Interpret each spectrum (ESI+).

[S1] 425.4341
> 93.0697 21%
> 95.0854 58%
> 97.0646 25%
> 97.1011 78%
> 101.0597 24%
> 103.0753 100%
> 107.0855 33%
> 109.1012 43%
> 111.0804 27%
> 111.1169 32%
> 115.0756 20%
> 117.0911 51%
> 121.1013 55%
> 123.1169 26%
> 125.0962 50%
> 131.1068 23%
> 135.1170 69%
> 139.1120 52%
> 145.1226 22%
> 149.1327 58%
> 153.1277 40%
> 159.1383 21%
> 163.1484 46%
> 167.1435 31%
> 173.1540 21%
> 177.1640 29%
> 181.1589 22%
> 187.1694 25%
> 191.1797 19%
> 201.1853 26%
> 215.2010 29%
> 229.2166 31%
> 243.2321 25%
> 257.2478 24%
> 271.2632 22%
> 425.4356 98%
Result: [M+H]+ of C28H56O2; a weak lead is methyl heptacosanoate, CCCCCCCCCCCCCCCCCCCCCCCCCCC(=O)OC or something close to it. Confidence 0.50. Eluted at 64.0 min.
Peak formulas, by exact mass: 425.4356 C28H57O2+ (precursor); 271.2632 C17H35O2+; 257.2478 C16H33O2+; 243.2321 C15H31O2+; 229.2166 C14H29O2+; 215.2010 C13H27O2+; 201.1853 C12H25O2+; 191.1797 C14H23+; 187.1694 C11H23O2+; 181.1589 C12H21O+; 177.1640 C13H21+; 173.1540 C10H21O2+; 167.1435 C11H19O+; 163.1484 C12H19+; 159.1383 C9H19O2+; 153.1277 C10H17O+; 149.1327 C11H17+; 145.1226 C8H17O2+; 139.1120 C9H15O+; 135.1170 C10H15+; 131.1068 C7H15O2+; 125.0962 C8H13O+; 123.1169 C9H15+; 121.1013 C9H13+; 117.0911 C6H13O2+; 115.0756 C6H11O2+; 111.1169 C8H15+; 111.0804 C7H11O+; 109.1012 C8H13+; 107.0855 C8H11+; 103.0753 C5H11O2+; 101.0597 C5H9O2+; 97.1011 C7H13+; 97.0646 C6H9O+; 95.0854 C7H11+; 93.0697 C7H9+
Structure candidates for C28H56O2 [M+H]+, most likely first: methyl heptacosanoate, CCCCCCCCCCCCCCCCCCCCCCCCCCC(=O)OC (0.27); ethyl hexacosanoate, CCCCCCCCCCCCCCCCCCCCCCCCCC(=O)OCC (0.04); octacosanoate, CCCCCCCCCCCCCCCCCCCCCCCCCCCC(=O)O (0.03); not listed (0.66)

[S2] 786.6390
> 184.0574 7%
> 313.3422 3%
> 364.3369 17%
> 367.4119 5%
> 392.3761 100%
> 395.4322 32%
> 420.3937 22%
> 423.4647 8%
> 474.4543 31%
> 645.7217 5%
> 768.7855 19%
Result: The ion is C45H89NO7P+. A better scan would help confirm this. Some main peaks are unassigned, so the spectrum may be mixed. Eluted at 64.9 min.

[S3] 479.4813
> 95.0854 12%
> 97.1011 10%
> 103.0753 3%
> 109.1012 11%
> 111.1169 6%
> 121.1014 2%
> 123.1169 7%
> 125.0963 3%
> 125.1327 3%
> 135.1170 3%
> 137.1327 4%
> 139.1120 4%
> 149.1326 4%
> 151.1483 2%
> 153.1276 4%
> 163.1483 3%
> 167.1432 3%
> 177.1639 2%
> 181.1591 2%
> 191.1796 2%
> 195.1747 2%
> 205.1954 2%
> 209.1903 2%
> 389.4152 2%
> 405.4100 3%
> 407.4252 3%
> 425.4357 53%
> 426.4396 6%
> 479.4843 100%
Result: Best ion formula, uncertain: C32H63O2+. Confidence 0.58. Eluted at 63.9 min.
Peak formulas, by exact mass: 479.4843 C32H63O2+ (precursor); 425.4357 C28H57O2+; 407.4252 C28H55O+; 405.4100 C28H53O+; 167.1432 C11H19O+; 163.1483 C12H19+; 153.1276 C10H17O+; 149.1326 C11H17+; 139.1120 C9H15O+; 137.1327 C10H17+; 135.1170 C10H15+; 125.1327 C9H17+; 125.0963 C8H13O+; 123.1169 C9H15+; 111.1169 C8H15+; 109.1012 C8H13+; 103.0753 C5H11O2+; 97.1011 C7H13+; 95.0854 C7H11+

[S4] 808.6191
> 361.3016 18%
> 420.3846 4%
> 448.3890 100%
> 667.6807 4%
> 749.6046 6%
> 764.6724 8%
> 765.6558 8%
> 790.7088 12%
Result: The ion is C47H87NO7P+. A better scan would help confirm this. Eluted at 63.7 min.

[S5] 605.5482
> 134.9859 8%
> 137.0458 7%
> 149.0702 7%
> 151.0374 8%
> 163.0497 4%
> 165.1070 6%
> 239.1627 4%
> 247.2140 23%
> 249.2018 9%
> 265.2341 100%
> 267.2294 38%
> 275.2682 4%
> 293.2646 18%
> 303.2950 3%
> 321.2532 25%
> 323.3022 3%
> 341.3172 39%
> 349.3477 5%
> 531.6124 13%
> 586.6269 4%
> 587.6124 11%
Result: The ion is C39H73O4+. A better scan would help confirm this. Eluted at 63.6 min.

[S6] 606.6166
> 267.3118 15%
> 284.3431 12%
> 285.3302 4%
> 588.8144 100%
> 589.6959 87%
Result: The ion is C40H80NO2+. A better scan would help confirm this. Some main peaks are unassigned, so the spectrum may be mixed. Eluted at 64.2 min.

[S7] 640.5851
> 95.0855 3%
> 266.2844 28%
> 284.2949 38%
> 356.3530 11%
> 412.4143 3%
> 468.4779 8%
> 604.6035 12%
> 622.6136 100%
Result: The ion is C39H78NO5+. Some main peaks are unassigned, so the spectrum may be mixed. Eluted at 63.5 min.

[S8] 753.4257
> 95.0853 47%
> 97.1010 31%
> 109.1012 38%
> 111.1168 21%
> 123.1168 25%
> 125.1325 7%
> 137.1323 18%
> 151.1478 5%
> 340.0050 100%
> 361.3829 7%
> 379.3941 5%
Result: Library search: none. No formula scored well. Low-mass fragments fit 151.1478 C11H19+, 137.1323 C10H17+, 125.1325 C9H17+, 123.1168 C9H15+, 111.1168 C8H15+, 109.1012 C8H13+, 97.1010 C7H13+, 95.0853 C7H11+. Eluted at 64.2 min.

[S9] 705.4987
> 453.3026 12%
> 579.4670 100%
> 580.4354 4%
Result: Best ion formula, uncertain: C45H70O4P+. A better scan would help confirm this. Confidence 0.71. Eluted at 65.0 min.
Structure candidates for C45H69O4P [M+H]+, most likely first: tris(4-nonylphenyl) phosphate, CCCCCCCCCc1ccc(OP(=O)(Oc2ccc(CCCCCCCCC)cc2)Oc2ccc(CCCCCCCCC)cc2)cc1 (0.05); tris(2-nonylphenyl) phosphate, CCCCCCCCCc1ccccc1OP(=O)(Oc1ccccc1CCCCCCCCC)Oc1ccccc1CCCCCCCCC (0.05); not listed (0.90)

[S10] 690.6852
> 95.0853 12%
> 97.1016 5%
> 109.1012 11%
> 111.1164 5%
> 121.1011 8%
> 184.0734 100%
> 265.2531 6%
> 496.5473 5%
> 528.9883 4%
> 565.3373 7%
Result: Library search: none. No formula scored well. Low-mass fragments fit 121.1011 C9H13+, 111.1164 C8H15+, 109.1012 C8H13+, 97.1016 C7H13+, 95.0853 C7H11+. Eluted at 64.2 min.

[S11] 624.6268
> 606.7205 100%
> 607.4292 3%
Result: The ion is C40H82NO3+. A better scan would help confirm this. Some main peaks are unassigned, so the spectrum may be mixed. Eluted at 64.6 min.

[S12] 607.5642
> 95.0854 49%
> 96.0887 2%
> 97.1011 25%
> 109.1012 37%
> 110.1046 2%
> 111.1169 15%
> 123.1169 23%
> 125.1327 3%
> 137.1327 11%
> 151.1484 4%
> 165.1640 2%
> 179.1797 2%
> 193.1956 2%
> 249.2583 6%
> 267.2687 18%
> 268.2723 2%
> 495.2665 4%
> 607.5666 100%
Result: The ion is C39H75O4+. Confidence 1.00. Eluted at 65.2 min.
Peak formulas, by exact mass: 607.5666 C39H75O4+ (precursor); 267.2687 C18H35O+; 249.2583 C18H33+; 165.1640 C12H21+; 151.1484 C11H19+; 137.1327 C10H17+; 125.1327 C9H17+; 123.1169 C9H15+; 111.1169 C8H15+; 109.1012 C8H13+; 97.1011 C7H13+; 95.0854 C7H11+

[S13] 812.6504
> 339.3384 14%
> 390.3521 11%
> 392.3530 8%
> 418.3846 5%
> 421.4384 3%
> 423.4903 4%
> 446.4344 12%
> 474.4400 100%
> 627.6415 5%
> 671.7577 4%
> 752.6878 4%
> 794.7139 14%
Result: The ion is C47H91NO7P+. A better scan would help confirm this. Eluted at 65.0 min.

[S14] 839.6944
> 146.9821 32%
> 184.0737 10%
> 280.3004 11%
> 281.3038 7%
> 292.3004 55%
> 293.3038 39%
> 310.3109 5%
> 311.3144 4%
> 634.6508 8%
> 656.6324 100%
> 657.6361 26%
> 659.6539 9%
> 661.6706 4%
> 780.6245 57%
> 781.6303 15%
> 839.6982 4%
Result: A weak lead: SM 42:0;O2, C47H97N2O6P, [M+Na]+. Confidence 0.59. Eluted at 64.5 min.
Peak formulas, by exact mass: 839.6982 C47H97N2NaO6P+ (precursor); 780.6245 C44H88NNaO6P+; 634.6508 C42H84NO2+; 310.3109 C20H40NO+; 292.3004 C20H38N+; 280.3004 C19H38N+; 146.9821 C2H5NaO4P+

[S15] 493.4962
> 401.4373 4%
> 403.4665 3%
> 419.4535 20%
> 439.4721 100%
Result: The ion is C33H65O2+. Another ion of the same compound would help confirm this. Some main peaks are unassigned, so the spectrum may be mixed. Eluted at 65.0 min.

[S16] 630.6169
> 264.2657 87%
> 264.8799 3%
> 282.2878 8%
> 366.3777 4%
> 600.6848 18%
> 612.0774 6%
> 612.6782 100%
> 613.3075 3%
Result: Best ion formula, uncertain: C42H80NO2+. Another ion of the same compound would help confirm this. Some main peaks are unassigned, so the spectrum may be mixed. Eluted at 63.8 min.

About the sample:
Sample origin: Homo sapiens
Instrument: LTQ Orbitrap Velos
Run details: method: lipidomics, positive mode; treatment: MERS-CoV delta16 mutant infection; material: Calu-3 2B4 cells; time: 7 hours
Project: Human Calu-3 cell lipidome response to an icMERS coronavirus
